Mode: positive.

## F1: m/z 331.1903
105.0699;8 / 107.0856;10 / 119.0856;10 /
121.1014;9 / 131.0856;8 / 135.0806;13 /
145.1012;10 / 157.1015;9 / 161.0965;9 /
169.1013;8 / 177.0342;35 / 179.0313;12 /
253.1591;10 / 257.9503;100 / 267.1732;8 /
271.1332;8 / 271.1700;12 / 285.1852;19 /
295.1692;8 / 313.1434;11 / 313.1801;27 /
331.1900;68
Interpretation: Composition C20H27O4+; not identified further. May be an in-source fragment. Observed at 8.8 min.

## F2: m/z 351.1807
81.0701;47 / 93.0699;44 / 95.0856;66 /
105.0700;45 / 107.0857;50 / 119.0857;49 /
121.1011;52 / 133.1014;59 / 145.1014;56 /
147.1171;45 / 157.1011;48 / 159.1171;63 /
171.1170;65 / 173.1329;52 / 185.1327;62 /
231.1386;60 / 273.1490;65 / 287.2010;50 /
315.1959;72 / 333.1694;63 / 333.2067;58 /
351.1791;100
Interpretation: Composition C19H27O6+; not identified further. (p = 0.99). Observed at 8.8 min.
Fragment ions: 81.0701 = C6H9+; 93.0699 = C7H9+; 95.0856 = C7H11+; 105.0700 = C8H9+; 107.0857 = C8H11+; 119.0857 = C9H11+; 121.1011 = C9H13+; 133.1014 = C10H13+; 145.1014 = C11H13+; 147.1171 = C11H15+; 157.1011 = C12H13+; 159.1171 = C12H15+; 171.1170 = C13H15+; 173.1329 = C13H17+; 185.1327 = C14H17+; 231.1386 = C15H19O2+; 273.1490 = C17H21O3+; 333.1694 = C19H25O5+; 351.1791 = C19H27O6+ (precursor)

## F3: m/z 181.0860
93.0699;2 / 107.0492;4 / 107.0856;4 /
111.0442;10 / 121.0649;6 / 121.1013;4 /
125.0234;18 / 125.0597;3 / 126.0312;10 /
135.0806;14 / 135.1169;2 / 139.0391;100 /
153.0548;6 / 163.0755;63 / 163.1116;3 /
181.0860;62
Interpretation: Ion C10H13O3+, likely [M+H]+ of C10H12O3; structure open. (p = 0.88). Observed at 8.9 min.
Fragment ions: 107.0492 = C7H7O+; 111.0442 = C6H7O2+; 121.0649 = C8H9O+; 125.0234 = C6H5O3+; 135.0806 = C9H11O+; 139.0391 = C7H7O3+; 153.0548 = C8H9O3+; 163.0755 = C10H11O2+; 181.0860 = C10H13O3+ (precursor)

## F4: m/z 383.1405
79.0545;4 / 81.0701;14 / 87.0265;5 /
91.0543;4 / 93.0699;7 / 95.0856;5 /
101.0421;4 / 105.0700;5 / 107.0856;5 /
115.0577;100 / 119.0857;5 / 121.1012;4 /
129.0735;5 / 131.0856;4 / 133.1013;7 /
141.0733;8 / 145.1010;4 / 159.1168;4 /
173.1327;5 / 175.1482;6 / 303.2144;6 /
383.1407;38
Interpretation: Low-mass fragments fit 133.1013 C10H13+, 119.0857 C9H11+, 107.0856 C8H11+, 95.0856 C7H11+, 93.0699 C7H9+, 81.0701 C6H9+. Observed at 8.9 min.

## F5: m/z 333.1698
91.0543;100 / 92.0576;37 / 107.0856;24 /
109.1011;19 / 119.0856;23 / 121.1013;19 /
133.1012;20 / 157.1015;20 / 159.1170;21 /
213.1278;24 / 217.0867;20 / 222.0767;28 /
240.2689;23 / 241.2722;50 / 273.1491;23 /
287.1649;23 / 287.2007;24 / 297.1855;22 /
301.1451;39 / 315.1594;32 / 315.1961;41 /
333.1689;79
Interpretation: Composition C19H25O5+; not identified further. This scan alone may not settle the call. (p = 0.98). Observed at 8.9 min.
Fragment ions: 91.0543 = C7H7+; 107.0856 = C8H11+; 109.1011 = C8H13+; 119.0856 = C9H11+; 121.1013 = C9H13+; 133.1012 = C10H13+; 157.1015 = C12H13+; 159.1170 = C12H15+; 213.1278 = C15H17O+; 217.0867 = C13H13O3+; 273.1491 = C17H21O3+; 287.1649 = C18H23O3+; 315.1594 = C19H23O4+; 333.1689 = C19H25O5+ (precursor)

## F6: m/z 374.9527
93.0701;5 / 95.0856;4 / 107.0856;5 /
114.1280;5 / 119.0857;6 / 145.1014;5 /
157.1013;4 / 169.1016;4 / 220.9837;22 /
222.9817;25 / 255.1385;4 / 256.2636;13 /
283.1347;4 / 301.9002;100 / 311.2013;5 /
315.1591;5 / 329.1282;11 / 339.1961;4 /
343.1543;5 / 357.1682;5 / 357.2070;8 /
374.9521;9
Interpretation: Candidate ion formulas, none certain: C16H9BrClN2O2+ (score 0.26, explains 36%). Low-mass fragments fit 145.1014 C11H13+, 119.0857 C9H11+, 114.1280 C7H16N+. Observed at 9.0 min.

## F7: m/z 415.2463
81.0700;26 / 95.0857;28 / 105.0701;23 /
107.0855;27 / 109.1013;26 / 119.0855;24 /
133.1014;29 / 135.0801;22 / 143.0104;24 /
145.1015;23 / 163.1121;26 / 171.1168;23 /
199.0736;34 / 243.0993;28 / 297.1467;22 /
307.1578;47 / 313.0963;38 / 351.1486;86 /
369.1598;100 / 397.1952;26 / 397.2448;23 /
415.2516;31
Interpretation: Composition C18H40O8P+; not identified further. This scan alone may not settle the call. (p = 0.96). Observed at 9.1 min.
Fragment ions: 81.0700 = C6H9+; 95.0857 = C7H11+; 105.0701 = C8H9+; 107.0855 = C8H11+; 109.1013 = C8H13+; 119.0855 = C9H11+; 133.1014 = C10H13+; 135.0801 = C9H11O+; 143.0104 = C2H8O5P+; 145.1015 = C11H13+; 163.1121 = C11H15O+; 171.1168 = C13H15+; 199.0736 = C6H16O5P+; 243.0993 = C8H20O6P+; 297.1467 = C12H26O6P+

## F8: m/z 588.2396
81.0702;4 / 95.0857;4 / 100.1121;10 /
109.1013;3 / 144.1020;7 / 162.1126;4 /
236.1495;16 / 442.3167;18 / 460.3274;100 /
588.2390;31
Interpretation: Low-mass fragments fit 144.1020 C7H14NO2+, 100.1121 C6H14N+. Observed at 9.1 min.

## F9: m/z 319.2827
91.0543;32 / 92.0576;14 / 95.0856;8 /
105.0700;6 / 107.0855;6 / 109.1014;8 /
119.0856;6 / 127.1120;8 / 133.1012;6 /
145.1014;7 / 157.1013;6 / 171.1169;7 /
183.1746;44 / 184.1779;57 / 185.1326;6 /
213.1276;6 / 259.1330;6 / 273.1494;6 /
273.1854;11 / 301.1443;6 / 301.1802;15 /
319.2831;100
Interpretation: Tentative composition C21H36NO+. The selected precursor is its M+1 isotope peak. (p = 0.83). Observed at 9.1 min.

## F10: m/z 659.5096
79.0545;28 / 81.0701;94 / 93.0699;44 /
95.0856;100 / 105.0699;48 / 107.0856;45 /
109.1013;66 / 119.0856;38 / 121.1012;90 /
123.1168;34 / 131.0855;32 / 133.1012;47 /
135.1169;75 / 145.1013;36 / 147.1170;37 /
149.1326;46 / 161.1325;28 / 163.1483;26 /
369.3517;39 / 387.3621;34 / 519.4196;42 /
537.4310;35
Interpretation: Low-mass fragments fit 163.1483 C12H19+, 161.1325 C12H17+, 149.1326 C11H17+, 147.1170 C11H15+, 145.1013 C11H13+, 135.1169 C10H15+, 133.1012 C10H13+, 131.0855 C10H11+, 123.1168 C9H15+, 121.1012 C9H13+, 119.0856 C9H11+, 109.1013 C8H13+, 107.0856 C8H11+, 105.0699 C8H9+, 95.0856 C7H11+, 93.0699 C7H9+, 81.0701 C6H9+, 79.0545 C6H7+. Observed at 9.1 min.

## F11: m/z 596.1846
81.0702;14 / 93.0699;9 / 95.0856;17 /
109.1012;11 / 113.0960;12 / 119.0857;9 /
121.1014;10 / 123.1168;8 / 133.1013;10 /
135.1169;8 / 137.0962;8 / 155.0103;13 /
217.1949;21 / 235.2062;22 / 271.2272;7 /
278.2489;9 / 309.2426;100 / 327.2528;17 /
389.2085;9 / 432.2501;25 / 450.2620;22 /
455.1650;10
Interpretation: Mass differences fit C2H8NO4P to 455.1650. Low-mass fragments fit 137.0962 C9H13O+, 135.1169 C10H15+, 133.1013 C10H13+, 123.1168 C9H15+, 121.1014 C9H13+, 119.0857 C9H11+, 113.0960 C7H13O+, 109.1012 C8H13+, 95.0856 C7H11+, 93.0699 C7H9+, 81.0702 C6H9+. Observed at 9.1 min.

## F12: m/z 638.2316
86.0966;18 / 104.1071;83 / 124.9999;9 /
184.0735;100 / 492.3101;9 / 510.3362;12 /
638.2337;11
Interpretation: Low-mass fragments fit 104.1071 C5H14NO+, 86.0966 C5H12N+. Observed at 9.2 min.

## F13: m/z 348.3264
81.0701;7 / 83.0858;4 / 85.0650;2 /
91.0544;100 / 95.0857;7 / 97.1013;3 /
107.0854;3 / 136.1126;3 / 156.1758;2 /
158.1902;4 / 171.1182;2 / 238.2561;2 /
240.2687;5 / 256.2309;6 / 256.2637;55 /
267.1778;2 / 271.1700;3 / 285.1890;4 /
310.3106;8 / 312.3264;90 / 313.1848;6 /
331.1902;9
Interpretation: Candidate ion formulas, none certain: C23H42NO+ (score 0.86, explains 74%). The first would be C23H41NO as [M+H]+. Assuming C23H42NO+: main product ions: 310.3106 C20H40NO+, 256.2637 C16H34NO+, 240.2687 C16H34N+, 158.1902 C10H24N+, 95.0857 C7H11+, 91.0544 C7H7+, 83.0858 C6H11+, 81.0701 C6H9+. Observed at 9.2 min.

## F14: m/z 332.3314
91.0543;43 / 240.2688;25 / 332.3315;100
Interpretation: Benzyl-dimethyl-tetradecylammonium, CCCCCCCCCCCCCC[N+](C)(C)Cc1ccccc1 or a close isomer (C23H42N, [M]+). Likely class: Benzene and substituted derivatives. (p = 0.97). Observed at 9.2 min.
Fragment ions: 91.0543 = C7H7+; 240.2688 = C16H34N+; 332.3315 = C23H42N+ (precursor)
Ranked candidates for C23H42N [M]+: Benzyl-dimethyl-tetradecylammonium, CCCCCCCCCCCCCC[N+](C)(C)Cc1ccccc1: 0.97; none of these: 0.03

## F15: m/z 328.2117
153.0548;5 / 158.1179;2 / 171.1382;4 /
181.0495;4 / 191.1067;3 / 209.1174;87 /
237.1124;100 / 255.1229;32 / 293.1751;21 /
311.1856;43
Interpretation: Ion C17H30NO5+, likely [M+NH4]+ of C17H26O5; structure open. (p = 0.76). Observed at 9.2 min.
Fragment ions: 153.0548 = C8H9O3+; 209.1174 = C12H17O3+; 255.1229 = C13H19O5+; 293.1751 = C17H25O4+; 311.1856 = C17H27O5+

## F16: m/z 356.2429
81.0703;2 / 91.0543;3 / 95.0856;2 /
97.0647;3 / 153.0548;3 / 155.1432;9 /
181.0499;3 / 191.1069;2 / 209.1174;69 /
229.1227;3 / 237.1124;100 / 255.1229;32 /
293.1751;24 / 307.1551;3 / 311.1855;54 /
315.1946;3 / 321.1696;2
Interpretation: Ion C19H34NO5+, likely [M+NH4]+ of C19H30O5; structure open. (p = 0.86). Observed at 9.2 min.
Fragment ions: 155.1432 = C10H19O+; 209.1174 = C12H17O3+; 255.1229 = C13H19O5+; 293.1751 = C17H25O4+; 311.1855 = C17H27O5+

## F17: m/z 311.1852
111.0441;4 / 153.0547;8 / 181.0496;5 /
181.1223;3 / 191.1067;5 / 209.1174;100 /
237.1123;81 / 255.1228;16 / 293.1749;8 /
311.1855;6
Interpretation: Tentative composition C17H27O5+. (p = 0.83). Observed at 9.3 min.
Fragment ions: 111.0441 = C6H7O2+; 153.0547 = C8H9O3+; 181.0496 = C9H9O4+; 191.1067 = C12H15O2+; 209.1174 = C12H17O3+; 237.1123 = C13H17O4+; 255.1228 = C13H19O5+; 293.1749 = C17H25O4+; 311.1855 = C17H27O5+ (precursor)

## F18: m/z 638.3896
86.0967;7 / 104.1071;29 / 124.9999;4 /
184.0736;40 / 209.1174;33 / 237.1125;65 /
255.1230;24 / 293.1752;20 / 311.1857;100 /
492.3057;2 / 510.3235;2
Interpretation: Candidate ion formulas, none certain: C34H56NO10+ (score 0.64, explains 94%). Assuming C34H56NO10+: assigned ions: 311.1857 C17H27O5+, 293.1752 C17H25O4+, 255.1230 C13H19O5+, 237.1125 C13H17O4+, 209.1174 C12H17O3+. Observed at 9.3 min.

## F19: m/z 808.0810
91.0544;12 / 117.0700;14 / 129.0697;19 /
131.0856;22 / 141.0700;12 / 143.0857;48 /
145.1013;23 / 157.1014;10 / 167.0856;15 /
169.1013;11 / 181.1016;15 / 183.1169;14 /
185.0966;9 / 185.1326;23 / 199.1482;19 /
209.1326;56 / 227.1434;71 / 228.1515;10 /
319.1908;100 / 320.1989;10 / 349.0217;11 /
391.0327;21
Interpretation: Low-mass fragments fit 169.1013 C13H13+, 157.1014 C12H13+, 145.1013 C11H13+, 143.0857 C11H11+, 141.0700 C11H9+, 131.0856 C10H11+, 129.0697 C10H9+, 117.0700 C9H9+, 91.0544 C7H7+. Observed at 9.3 min.

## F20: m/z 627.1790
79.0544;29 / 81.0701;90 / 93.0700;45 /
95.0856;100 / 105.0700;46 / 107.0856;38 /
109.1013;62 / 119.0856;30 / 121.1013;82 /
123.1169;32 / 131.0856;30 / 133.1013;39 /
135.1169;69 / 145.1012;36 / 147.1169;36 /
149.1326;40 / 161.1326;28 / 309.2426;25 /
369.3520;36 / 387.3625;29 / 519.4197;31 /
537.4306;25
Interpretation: Candidate ion formulas, none certain: C24H35O19+ (score 0.25, explains 87%). Low-mass fragments fit 161.1326 C12H17+, 149.1326 C11H17+, 147.1169 C11H15+, 145.1012 C11H13+, 135.1169 C10H15+, 133.1013 C10H13+, 131.0856 C10H11+, 123.1169 C9H15+, 121.1013 C9H13+, 119.0856 C9H11+, 109.1013 C8H13+, 107.0856 C8H11+, 105.0700 C8H9+, 95.0856 C7H11+, 93.0700 C7H9+, 81.0701 C6H9+, 79.0544 C6H7+. Observed at 9.3 min.

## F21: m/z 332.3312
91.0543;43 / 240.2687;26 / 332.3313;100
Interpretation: Benzyl-dimethyl-tetradecylammonium, CCCCCCCCCCCCCC[N+](C)(C)Cc1ccccc1 or a close isomer (C23H42N, [M]+). (p = 0.97). Observed at 9.3 min.
Fragment ions: 91.0543 = C7H7+; 240.2687 = C16H34N+; 332.3313 = C23H42N+ (precursor)
Ranked candidates for C23H42N [M]+: Benzyl-dimethyl-tetradecylammonium, CCCCCCCCCCCCCC[N+](C)(C)Cc1ccccc1: 0.97; none of these: 0.03

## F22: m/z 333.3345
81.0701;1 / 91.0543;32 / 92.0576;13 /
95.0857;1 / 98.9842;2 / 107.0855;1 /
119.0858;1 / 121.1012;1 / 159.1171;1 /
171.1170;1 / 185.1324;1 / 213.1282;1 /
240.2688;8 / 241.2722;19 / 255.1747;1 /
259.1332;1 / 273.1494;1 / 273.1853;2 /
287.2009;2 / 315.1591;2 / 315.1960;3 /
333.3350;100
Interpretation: [M]+ of C23H42N; a weak lead is Benzyl-dimethyl-tetradecylammonium, CCCCCCCCCCCCCC[N+](C)(C)Cc1ccccc1 or something close to it. The selected precursor is its M+1 isotope peak. (p = 0.59). Observed at 9.3 min.

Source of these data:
Source given for the study: environmental samples
Mass spectrometer: Q Exactive
Preparation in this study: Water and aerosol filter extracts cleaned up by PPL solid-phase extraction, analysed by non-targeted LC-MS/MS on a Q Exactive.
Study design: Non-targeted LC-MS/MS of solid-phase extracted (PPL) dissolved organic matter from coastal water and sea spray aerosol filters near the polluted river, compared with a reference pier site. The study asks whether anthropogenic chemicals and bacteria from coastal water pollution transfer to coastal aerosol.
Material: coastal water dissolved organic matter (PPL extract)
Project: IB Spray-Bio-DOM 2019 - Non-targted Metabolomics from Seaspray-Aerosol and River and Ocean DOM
